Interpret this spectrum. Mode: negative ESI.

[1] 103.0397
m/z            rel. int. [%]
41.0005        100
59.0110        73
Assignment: Likely formula C4H8O3 ([M-H]-, ion C4H7O3-). Much of the strong signal is not assigned to this ion.
